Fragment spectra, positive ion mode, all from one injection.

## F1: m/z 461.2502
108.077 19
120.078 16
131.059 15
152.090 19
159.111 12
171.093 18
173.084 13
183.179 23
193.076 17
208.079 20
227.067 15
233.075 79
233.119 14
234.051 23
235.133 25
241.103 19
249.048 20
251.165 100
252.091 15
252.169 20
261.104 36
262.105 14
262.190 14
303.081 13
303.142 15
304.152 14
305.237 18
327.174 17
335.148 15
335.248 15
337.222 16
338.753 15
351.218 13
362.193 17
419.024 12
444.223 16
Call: Neutral losses: NH3 to 444.223. No formula scored well. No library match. tR 236 s.

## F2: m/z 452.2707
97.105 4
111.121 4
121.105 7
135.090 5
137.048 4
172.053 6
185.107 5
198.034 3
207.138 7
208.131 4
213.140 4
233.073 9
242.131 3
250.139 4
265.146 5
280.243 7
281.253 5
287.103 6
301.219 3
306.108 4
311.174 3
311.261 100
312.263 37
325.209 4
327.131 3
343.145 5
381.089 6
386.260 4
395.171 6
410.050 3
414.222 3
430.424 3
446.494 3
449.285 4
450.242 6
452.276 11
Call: Best ion formula, uncertain: C21H43NO7P+. A better scan would help confirm this. (p = 0.88). tR 318 s.
Annotated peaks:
m/z 452.276 C21H43NO7P+ precursor
m/z 311.261 C19H35O3+
m/z 207.138 C13H19O2+

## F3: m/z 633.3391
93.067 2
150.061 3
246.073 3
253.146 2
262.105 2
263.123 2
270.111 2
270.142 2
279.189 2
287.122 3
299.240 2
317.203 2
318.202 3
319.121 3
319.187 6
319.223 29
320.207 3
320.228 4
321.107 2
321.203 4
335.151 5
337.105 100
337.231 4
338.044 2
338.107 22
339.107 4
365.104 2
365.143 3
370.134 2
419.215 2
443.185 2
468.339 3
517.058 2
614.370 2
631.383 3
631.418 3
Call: Best ion formula, uncertain: C36H50NaO8+. (p = 0.67). tR 331 s.
Annotated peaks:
m/z 335.151 C18H23O6+
m/z 319.223 C18H32NaO3+
m/z 319.187 C17H28NaO4+

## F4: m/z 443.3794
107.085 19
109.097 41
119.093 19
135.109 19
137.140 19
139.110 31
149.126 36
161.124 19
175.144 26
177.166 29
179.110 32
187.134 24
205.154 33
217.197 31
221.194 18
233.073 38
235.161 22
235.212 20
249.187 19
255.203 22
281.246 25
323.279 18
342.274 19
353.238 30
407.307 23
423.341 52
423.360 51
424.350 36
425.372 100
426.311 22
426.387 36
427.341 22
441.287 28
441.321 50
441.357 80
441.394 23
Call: Neutral losses: H2O to 425.372. No formula scored well. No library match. tR 451 s.

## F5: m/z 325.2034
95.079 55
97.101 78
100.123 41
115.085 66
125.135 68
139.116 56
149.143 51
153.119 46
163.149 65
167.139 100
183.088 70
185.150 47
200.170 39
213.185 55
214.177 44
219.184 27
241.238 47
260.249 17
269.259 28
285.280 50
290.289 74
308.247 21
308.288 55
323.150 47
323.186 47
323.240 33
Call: Neutral losses: C6H10O5 to 163.149. By mass alone: 163.149 C12H19+, 97.101 C7H13+. No formula scored well. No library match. tR 502 s.

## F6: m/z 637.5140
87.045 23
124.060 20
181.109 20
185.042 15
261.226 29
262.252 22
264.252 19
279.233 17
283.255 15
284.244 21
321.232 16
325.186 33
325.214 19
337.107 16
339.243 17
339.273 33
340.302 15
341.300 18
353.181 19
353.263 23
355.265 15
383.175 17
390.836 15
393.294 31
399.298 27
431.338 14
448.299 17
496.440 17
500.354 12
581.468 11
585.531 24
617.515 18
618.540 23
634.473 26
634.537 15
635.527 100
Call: Neutral losses: HF to 617.515. By mass alone: 87.045 C4H7O2+. No formula scored well. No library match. tR 578 s.

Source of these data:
Organism or sample type: Homo sapiens
MS platform: maXis
Run details: clinical group: deceased; material: skin swab; treatment: decomposition of donor body outdoors; method: reverse phase C18, positive ESI, maXis II; extract: 80% methanol
Dataset: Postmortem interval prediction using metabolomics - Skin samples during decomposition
